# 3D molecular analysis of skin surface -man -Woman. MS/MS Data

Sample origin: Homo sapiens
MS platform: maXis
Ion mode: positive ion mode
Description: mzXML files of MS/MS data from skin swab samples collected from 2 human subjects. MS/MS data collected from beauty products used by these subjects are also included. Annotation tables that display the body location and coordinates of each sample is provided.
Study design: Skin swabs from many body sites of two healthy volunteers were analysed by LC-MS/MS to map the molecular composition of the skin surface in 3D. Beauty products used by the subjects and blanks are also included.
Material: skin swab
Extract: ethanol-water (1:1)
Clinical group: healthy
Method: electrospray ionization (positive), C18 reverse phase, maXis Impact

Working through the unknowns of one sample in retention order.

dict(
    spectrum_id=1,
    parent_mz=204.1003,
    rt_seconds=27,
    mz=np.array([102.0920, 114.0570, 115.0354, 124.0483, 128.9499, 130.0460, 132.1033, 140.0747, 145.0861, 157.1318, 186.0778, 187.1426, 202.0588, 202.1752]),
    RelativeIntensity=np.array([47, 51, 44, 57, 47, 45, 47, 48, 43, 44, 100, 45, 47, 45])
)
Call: Best ion formula, uncertain: C10H15NNaO2+. This ion alone may not settle the call. Some main peaks are unassigned, so the spectrum may be mixed.

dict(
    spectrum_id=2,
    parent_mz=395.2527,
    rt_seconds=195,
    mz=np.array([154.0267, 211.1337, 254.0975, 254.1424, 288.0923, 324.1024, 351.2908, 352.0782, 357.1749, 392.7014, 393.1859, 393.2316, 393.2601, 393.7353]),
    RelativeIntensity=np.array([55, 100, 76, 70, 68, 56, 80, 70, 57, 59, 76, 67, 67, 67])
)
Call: Best ion formula, uncertain: C21H35N2O5+. Some main peaks are unassigned, so the spectrum may be mixed.
